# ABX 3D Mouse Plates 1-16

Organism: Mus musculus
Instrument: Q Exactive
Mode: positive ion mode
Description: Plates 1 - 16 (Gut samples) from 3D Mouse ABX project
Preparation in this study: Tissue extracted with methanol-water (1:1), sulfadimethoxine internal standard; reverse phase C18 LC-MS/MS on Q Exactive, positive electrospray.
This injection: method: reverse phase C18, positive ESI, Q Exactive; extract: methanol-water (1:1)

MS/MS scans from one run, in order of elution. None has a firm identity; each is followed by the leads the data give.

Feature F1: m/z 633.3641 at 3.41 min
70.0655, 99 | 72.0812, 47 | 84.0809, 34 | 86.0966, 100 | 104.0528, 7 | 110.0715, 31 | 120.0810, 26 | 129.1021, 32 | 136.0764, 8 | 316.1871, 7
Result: By mass alone: 136.0764 C8H10NO+, 129.1021 C6H13N2O+, 120.0810 C8H10N+, 110.0715 C5H8N3+, 86.0966 C5H12N+, 84.0809 C5H10N+, 72.0812 C4H10N+, 70.0655 C4H8N+. Possible markers: 120.0810 (phenylalanine immonium), 110.0715 (histidine immonium), 86.0966 (leucine or isoleucine immonium).

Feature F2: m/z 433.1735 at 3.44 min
70.0656, 32 "C4H8N+" | 72.0812, 11 "C4H10N+" | 84.0444, 5 "C4H6NO+" | 84.0810, 7 "C5H10N+" | 86.0965, 54 "C5H12N+" | 110.0712, 16 | 120.0807, 10 "C8H10N+" | 129.1026, 7 "C6H13N2O+" | 345.7779, 3 | 433.1739, 100 "C23H26N2NaO5+ precursor"
Result: Tentative composition C23H26N2NaO5+. A better scan would help confirm this.

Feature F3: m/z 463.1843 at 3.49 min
70.0655, 8 "C4H8N+" | 72.0810, 4 "C4H10N+" | 86.0966, 15 "C5H12N+" | 104.0532, 2 | 120.0808, 4 "C8H10N+" | 129.1024, 3 "C6H13N2O+" | 199.0365, 3 "C10H8NaO3+" | 287.1380, 3 "C14H20N2NaO3+" | 448.1628, 2 "C23H25N2NaO6+•" | 463.1845, 100 "C24H28N2NaO6+ precursor"
Result: [M+Na]+ of C24H28N2O6; best candidate, uncertain: Diferuloyl putrescine, COc1cc(C=CC(=O)NCCCCNC(=O)C=Cc2ccc(O)c(OC)c2)ccc1O. Class: Cinnamic acids and derivatives.
Structure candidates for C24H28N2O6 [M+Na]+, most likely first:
  Diferuloyl putrescine, COc1cc(C=CC(=O)NCCCCNC(=O)C=Cc2ccc(O)c(OC)c2)ccc1O: 0.66
  COc1ccc(C=CC(=O)NCCCCNC(=O)C=Cc2ccc(OC)c(O)c2)cc1O: 0.05
  none of these: 0.29

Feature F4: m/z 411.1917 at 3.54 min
72.0811, 5 "C4H10N+" | 86.0965, 4 "C5H12N+" | 89.1074, 5 "C4H13N2+" | 145.0285, 23 "C9H5O2+" | 147.0442, 40 "C9H7O2+ coumaroyl acylium" | 177.0548, 100 "C10H9O3+ feruloyl acylium" | 178.0584, 5 | 218.1176, 6 "C13H16NO2+ (piece *CCCCNC(=O)C=Cc1ccc(O)cc1)" | 235.1443, 29 "C13H19N2O2+ (piece *NCCCCNC(=O)C=Cc1ccc(O)cc1)" | 265.1545, 21 "C14H21N2O3+"
Result: Likely COc1cc(C=CC(=O)NCCCCNC(=O)C=Cc2ccc(O)cc2)ccc1O (C23H26N2O5, [M+H]+).
Structure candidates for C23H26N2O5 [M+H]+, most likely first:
  COc1cc(C=CC(=O)NCCCCNC(=O)C=Cc2ccc(O)cc2)ccc1O: 0.72
  Coumaroyl feruloylputrescine, COc1cc(C=CC(=O)N(CCCCN)C(=O)C=Cc2ccc(O)cc2)ccc1O: 0.04
  none of these: 0.24

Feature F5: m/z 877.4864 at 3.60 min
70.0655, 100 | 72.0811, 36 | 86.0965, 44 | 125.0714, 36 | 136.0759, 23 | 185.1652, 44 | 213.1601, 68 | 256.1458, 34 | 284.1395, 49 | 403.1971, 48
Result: By mass alone: 136.0759 C8H10NO+, 125.0714 C6H9N2O+, 86.0965 C5H12N+, 72.0811 C4H10N+, 70.0655 C4H8N+. Possible markers: 136.0759 (tyrosine immonium), 86.0965 (leucine or isoleucine immonium), 70.0655 (proline immonium).

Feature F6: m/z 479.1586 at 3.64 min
70.0655, 88 "C4H8N+" | 72.0812, 32 "C4H10N+" | 84.0812, 16 "C5H10N+" | 86.0966, 100 "C5H12N+" | 120.0811, 27 "C8H10N+" | 129.1024, 26 "C6H13N2O+" | 136.0762, 12 "C8H10NO+" | 159.0920, 13 "C10H11N2+" | 217.1339, 12 "C13H17N2O+" | 479.1579, 28 "C24H28KN2O6+ precursor"
Result: Likely Diferuloyl putrescine, COc1cc(C=CC(=O)NCCCCNC(=O)C=Cc2ccc(O)c(OC)c2)ccc1O (C24H28N2O6, [M+K]+). This ion alone may not settle the call.

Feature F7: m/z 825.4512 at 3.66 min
70.0656, 100 "C4H8N+" | 72.0811, 28 "C4H10N+" | 84.0445, 23 "C4H6NO+" | 84.0812, 11 "C5H10N+" | 86.0966, 67 "C5H12N+" | 101.0711, 11 "C4H9N2O+" | 102.0551, 10 "C4H8NO2+" | 110.0712, 10 "C5H8N3+" | 120.0808, 22 "C8H10N+" | 129.1026, 27 "C6H13N2O+"
Result: Tentative composition C41H61N8O10+. A better scan would help confirm this.

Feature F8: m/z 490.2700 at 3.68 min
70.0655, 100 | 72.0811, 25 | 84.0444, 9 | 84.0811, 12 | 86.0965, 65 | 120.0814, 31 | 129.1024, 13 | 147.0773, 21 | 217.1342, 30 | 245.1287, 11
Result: Formula candidates: C29H36N3O4+ (score 0.48, explains 72%). By mass alone: 129.1024 C6H13N2O+, 120.0814 C8H10N+, 86.0965 C5H12N+, 84.0811 C5H10N+, 84.0444 C4H6NO+, 72.0811 C4H10N+, 70.0655 C4H8N+. Possible markers: 120.0814 (phenylalanine immonium), 86.0965 (leucine or isoleucine immonium), 70.0655 (proline immonium).

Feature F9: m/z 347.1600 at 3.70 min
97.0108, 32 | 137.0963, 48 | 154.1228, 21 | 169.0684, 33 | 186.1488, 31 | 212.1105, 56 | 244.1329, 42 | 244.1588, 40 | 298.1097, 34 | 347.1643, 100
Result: By mass alone: 154.1228 C9H16NO+, 137.0963 C9H13O+.

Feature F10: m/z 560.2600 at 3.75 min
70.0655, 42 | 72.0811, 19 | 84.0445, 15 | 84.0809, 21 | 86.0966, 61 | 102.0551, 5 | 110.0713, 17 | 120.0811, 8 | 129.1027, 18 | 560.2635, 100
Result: Formula candidates: C28H38N3O9+ (score 0.28, explains 92%). By mass alone: 129.1027 C6H13N2O+, 120.0811 C8H10N+, 110.0713 C5H8N3+, 102.0551 C4H8NO2+, 86.0966 C5H12N+, 84.0809 C5H10N+, 84.0445 C4H6NO+, 72.0811 C4H10N+, 70.0655 C4H8N+. Possible markers: 110.0713 (histidine immonium), 86.0966 (leucine or isoleucine immonium), 84.0809 (lysine or pipecolate immonium).

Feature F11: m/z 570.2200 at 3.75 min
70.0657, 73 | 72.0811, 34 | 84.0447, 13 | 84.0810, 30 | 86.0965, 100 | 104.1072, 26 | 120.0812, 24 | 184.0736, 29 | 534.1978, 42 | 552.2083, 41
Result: By mass alone: 120.0812 C8H10N+, 104.1072 C5H14NO+, 86.0965 C5H12N+, 84.0810 C5H10N+, 84.0447 C4H6NO+, 72.0811 C4H10N+, 70.0657 C4H8N+. Possible markers: 120.0812 (phenylalanine immonium), 104.1072 (choline), 84.0810 (lysine or pipecolate immonium).

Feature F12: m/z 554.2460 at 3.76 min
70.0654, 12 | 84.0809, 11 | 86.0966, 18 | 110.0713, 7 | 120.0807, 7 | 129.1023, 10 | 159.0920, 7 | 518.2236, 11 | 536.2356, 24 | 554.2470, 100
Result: Formula candidates: C24H36N5O10+ (score 0.30, explains 88%). Precursor loses H2O to 536.2356. By mass alone: 159.0920 C10H11N2+, 129.1023 C6H13N2O+, 120.0807 C8H10N+, 110.0713 C5H8N3+, 86.0966 C5H12N+, 84.0809 C5H10N+, 70.0654 C4H8N+. Possible markers: 159.0920 (tryptophan immonium), 120.0807 (phenylalanine immonium), 110.0713 (histidine immonium).

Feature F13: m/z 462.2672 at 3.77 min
126.0221, 100 "C2H8NO3S+" | 147.1169, 20 "C11H15+" | 159.1171, 37 "C12H15+" | 161.1327, 37 "C12H17+" | 199.1484, 21 "C15H19+" | 208.0641, 23 "C7H14NO4S+" | 213.1639, 18 "C16H21+" | 319.2423, 26 "C24H31+" | 337.2527, 41 "C24H33O+" | 462.2678, 48 "C26H40NO4S+ precursor"
Result: Tentative composition C26H40NO4S+. May be an in-source fragment.

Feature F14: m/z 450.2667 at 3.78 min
70.0654, 12 "C4H8N+" | 86.0966, 23 "C5H12N+" | 126.0223, 54 "C2H8NO3S+" | 135.1169, 54 "C10H15+" | 147.1173, 55 "C11H15+" | 149.1329, 36 "C11H17+" | 161.1330, 100 "C12H17+" | 177.1275, 27 "C12H17O+" | 208.0643, 12 "C7H14NO4S+" | 450.2654, 51 "C25H40NO4S+ precursor"
Result: Tentatively CC(CC(=O)NCCS(=O)(=O)O)C1CCC2C3C(O)CC4CC(O)CCC4(C)C3CCC12C or a related isomer (C25H43NO6S, [M+H-2H2O]+). Class: Steroids and steroid derivatives.

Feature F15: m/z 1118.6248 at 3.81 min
70.0655, 89 "C4H8N+" | 86.0966, 65 "C5H12N+" | 125.0709, 40 "C6H9N2O+" | 136.0756, 43 "C8H10NO+" | 199.1803, 59 "C11H23N2O+" | 227.1757, 100 "C12H23N2O2+" | 256.1463, 37 "C17H20O2+•" | 284.1402, 38 "C16H18N3O2+" | 326.2442, 31 "C17H32N3O3+" | 531.2547, 33
Result: Ion C56H84N11O13+, likely [M+H]+ of C56H83N11O13; structure open. Class: Polypeptides.
Structure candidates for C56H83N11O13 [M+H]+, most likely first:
  CC(C)CC(N)C(=O)NC(CC(C)C)C(=O)NC(C(=O)NC(C(=O)NC(Cc1ccc(O)cc1)C(=O)N1CCCC1C(=O)NC(Cc1c[nH]c2ccccc12)C(=O)NC(C(=O)NC(CCC(N)=O)C(=O)O)C(C)O)C(C)C)C(C)C (in silico): 0.16
  none of these: 0.84
